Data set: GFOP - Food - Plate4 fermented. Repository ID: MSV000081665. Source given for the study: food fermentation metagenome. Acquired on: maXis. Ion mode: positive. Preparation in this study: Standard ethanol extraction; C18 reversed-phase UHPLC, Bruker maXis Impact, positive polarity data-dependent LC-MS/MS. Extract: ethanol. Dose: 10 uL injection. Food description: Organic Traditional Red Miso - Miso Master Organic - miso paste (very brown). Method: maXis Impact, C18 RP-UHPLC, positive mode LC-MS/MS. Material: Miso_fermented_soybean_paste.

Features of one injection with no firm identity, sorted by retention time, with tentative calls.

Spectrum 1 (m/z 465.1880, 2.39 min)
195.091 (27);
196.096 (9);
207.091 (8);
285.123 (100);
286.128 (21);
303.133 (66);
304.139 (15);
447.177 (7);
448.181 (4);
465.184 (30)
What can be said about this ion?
C22H29N2O9+; most likely C22H28N2O9 as [M+H]+. No structure assigned.

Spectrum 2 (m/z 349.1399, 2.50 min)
144.081 (23) [C10H10N+];
156.079 (16);
168.081 (19) [C12H10N+];
169.079 (16);
170.061 (30) [C11H8NO+];
171.091 (15) [C11H11N2+];
180.081 (28) [C13H10N+];
183.093 (15) [C12H11N2+];
193.077 (40);
194.087 (16);
195.091 (36);
197.072 (15) [C12H9N2O+];
206.084 (21) [C14H10N2+•];
208.074 (39) [C11H12O4+•];
210.083 (21);
211.087 (100) [C13H11N2O+];
212.090 (21);
221.072 (31) [C14H9N2O+];
222.082 (17);
226.085 (14) [C11H14O5+•];
230.118 (21) [C14H16NO2+];
235.088 (18) [C15H11N2O+];
239.081 (24);
244.085 (14) [C13H12N2O3+•];
247.087 (20) [C16H11N2O+];
254.081 (72) [C15H12NO3+ (loss of C2H9NO3)];
265.101 (23);
275.081 (14) [C14H13NO5+•];
283.107 (60);
285.123 (15);
293.092 (39);
301.118 (60);
311.104 (55);
329.114 (44);
331.129 (65) [C17H19N2O5+ (loss of H2O)];
347.125 (22)
What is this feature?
Tentative composition C17H21N2O6+. This scan alone may not settle the call.

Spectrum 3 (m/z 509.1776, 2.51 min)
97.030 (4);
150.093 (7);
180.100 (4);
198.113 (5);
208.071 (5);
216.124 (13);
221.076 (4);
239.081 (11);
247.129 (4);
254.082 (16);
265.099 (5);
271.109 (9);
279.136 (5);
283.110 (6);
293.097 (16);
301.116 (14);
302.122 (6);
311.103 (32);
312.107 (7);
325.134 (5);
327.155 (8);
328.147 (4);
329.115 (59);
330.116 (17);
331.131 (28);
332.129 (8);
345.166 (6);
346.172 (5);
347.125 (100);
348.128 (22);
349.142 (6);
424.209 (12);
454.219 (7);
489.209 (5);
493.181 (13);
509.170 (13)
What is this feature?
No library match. No confident formula. Losses from the precursor: C6H10O5 to 347.125, C6H12O6 to 329.115.

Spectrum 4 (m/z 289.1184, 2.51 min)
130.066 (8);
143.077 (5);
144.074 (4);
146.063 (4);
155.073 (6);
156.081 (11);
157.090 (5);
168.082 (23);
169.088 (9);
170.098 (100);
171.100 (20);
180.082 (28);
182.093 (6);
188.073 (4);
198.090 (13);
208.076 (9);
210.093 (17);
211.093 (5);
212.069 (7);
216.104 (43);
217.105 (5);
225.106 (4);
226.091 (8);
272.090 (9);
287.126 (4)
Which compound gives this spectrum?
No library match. No confident formula. Small ions: 168.082 C12H10N+, 156.081 C11H10N+.

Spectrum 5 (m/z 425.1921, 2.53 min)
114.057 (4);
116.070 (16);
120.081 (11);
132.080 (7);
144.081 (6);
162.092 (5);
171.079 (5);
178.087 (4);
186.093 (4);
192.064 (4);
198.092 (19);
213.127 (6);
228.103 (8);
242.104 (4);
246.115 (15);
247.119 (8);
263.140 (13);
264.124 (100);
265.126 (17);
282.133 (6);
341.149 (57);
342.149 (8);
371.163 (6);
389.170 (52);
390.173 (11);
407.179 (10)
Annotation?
C20H29N2O8+; most likely C20H28N2O8 as [M+H]+. No structure assigned.

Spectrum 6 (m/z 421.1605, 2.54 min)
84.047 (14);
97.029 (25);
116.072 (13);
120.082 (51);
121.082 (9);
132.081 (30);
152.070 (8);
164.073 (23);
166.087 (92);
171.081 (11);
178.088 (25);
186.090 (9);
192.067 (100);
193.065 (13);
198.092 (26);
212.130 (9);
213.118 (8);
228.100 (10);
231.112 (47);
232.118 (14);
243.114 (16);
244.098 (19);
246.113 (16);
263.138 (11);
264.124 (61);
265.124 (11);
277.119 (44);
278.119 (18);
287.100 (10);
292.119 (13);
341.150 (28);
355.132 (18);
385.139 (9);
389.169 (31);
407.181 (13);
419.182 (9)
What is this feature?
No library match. No confident formula. Small ions: 132.081 C9H10N+, 97.029 C5H5O2+.

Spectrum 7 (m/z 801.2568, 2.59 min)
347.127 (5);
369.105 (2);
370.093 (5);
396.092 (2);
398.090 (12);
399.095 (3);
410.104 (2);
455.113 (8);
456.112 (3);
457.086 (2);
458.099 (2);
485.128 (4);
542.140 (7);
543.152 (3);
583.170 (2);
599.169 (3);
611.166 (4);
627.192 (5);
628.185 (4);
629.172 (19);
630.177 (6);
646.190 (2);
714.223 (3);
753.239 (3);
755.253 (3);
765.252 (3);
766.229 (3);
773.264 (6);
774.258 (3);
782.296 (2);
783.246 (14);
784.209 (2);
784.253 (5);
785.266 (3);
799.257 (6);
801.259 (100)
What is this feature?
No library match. No confident formula. Losses from the precursor: H2O to 783.246, CO to 773.264, CH2O2 to 755.253.

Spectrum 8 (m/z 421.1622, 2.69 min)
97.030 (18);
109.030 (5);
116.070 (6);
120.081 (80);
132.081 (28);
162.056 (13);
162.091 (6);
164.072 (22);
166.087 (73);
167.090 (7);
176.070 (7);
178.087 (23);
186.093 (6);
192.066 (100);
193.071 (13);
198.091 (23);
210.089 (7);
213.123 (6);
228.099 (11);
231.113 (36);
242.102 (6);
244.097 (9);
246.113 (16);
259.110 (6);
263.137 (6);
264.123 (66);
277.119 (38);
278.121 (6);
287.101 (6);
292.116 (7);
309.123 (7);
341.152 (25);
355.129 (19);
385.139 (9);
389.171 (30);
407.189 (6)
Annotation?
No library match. Ranked ion formulas (unconfirmed): C20H25N2O8+, score 0.16. Small ions: 132.081 C9H10N+, 120.081 C8H10N+. Often a marker: 120.081 (phenylalanine immonium); isomers are possible.

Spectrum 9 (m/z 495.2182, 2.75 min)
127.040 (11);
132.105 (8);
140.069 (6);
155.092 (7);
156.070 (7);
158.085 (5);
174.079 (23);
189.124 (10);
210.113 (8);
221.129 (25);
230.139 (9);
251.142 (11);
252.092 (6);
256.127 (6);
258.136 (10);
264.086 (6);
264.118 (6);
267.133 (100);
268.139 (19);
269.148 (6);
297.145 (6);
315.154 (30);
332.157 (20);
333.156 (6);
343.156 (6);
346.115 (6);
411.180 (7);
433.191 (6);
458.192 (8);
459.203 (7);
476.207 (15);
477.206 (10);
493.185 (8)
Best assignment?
C20H35N2O12+; most likely C20H34N2O12 as [M+H]+. No structure assigned.

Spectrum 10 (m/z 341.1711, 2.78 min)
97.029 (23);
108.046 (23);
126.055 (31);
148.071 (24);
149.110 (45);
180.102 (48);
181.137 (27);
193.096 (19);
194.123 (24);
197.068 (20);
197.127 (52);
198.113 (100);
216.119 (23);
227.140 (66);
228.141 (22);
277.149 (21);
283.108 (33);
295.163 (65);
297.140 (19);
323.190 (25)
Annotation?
[M+H]+ of C16H24N2O6; a weak lead is Miridesap, O=C(O)C1CCCN1C(=O)CCCCC(=O)N1CCCC1C(=O)O or something close to it.

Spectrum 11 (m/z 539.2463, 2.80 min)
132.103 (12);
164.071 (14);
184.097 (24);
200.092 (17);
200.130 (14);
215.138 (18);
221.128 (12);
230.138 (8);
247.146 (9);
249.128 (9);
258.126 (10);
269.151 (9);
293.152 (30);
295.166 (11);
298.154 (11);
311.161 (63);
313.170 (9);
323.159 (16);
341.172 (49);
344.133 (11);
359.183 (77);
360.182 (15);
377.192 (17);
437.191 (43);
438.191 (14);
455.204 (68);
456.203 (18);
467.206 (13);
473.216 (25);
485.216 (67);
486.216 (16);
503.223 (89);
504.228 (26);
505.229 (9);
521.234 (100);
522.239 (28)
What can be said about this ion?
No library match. No confident formula. Losses from the precursor: 3 H2O to 485.216, C6H10O5 to 377.192, C6H12O6 to 359.183. Small ions: 132.103 C6H14NO2+.

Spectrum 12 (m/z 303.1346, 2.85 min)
185.071 (6) [C11H9N2O+];
188.071 (6) [C11H10NO2+];
195.092 (100) [C13H11N2+];
196.097 (18);
206.083 (6);
207.091 (14);
209.105 (6);
211.090 (9);
212.130 (5);
224.095 (6);
225.102 (7) [C14H13N2O+ (loss of C2H6O3)];
239.085 (6);
283.108 (9);
285.124 (46) [C16H17N2O3+ (loss of H2O)];
286.130 (7);
303.134 (11) [C16H19N2O4+ (precursor)]
What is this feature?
Tentatively Aspergillspin B, OCC(O)C(O)CC(O)c1nccc2c1[nH]c1ccccc12 (C16H18N2O4, [M+H]+). Class: Harmala alkaloids.
Possible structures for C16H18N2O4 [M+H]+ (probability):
- 0.60 Aspergillspin B, OCC(O)C(O)CC(O)c1nccc2c1[nH]c1ccccc12
- 0.40 none of these

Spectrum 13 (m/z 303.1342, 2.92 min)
130.068 (6);
132.079 (5);
144.081 (10) [C10H10N+];
146.058 (6);
167.062 (10) [C11H7N2+];
169.076 (5) [C11H9N2+];
170.085 (7);
182.089 (5);
185.071 (23) [C11H9N2O+];
188.077 (12);
193.078 (8);
195.064 (10);
195.092 (100) [C13H11N2+];
196.095 (13);
197.070 (5);
207.092 (7) [C14H11N2+ (loss of C2H8O4)];
211.087 (42) [C13H11N2O+ (loss of C3H8O3)];
212.081 (6);
213.097 (6);
219.095 (5);
221.107 (8);
222.077 (7) [C11H12NO4+ (loss of C5H7N)];
224.092 (9) [C11H14NO4+ (loss of C5H5N)];
225.101 (14) [C11H15NO4+•];
226.100 (5);
235.081 (8);
238.117 (5);
239.087 (22);
247.091 (7);
255.112 (6);
267.123 (5);
283.109 (47);
284.108 (5);
285.123 (43);
286.128 (8);
303.137 (19) [C16H19N2O4+ (precursor)]
What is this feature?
Tentative composition C16H19N2O4+.

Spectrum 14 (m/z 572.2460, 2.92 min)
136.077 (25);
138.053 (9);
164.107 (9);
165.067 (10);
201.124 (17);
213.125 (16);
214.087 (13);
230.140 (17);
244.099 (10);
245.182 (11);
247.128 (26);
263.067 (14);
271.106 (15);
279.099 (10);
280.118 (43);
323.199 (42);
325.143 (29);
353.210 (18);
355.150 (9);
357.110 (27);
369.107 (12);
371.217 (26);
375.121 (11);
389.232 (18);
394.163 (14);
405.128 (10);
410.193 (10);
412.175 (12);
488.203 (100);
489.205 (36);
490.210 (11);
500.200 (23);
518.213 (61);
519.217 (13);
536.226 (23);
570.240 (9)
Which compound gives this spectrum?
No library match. No confident formula. Losses from the precursor: 2 H2O to 536.226, 3 H2O to 518.213. Small ions: 164.107 C10H14NO+.

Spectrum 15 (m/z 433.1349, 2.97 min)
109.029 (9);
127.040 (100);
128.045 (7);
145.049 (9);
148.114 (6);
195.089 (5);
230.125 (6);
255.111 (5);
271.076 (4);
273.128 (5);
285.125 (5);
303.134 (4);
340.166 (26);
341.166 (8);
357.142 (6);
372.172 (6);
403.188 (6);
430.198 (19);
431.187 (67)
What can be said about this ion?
C18H25O12+; most likely C18H24O12 as [M+H]+. No structure assigned.
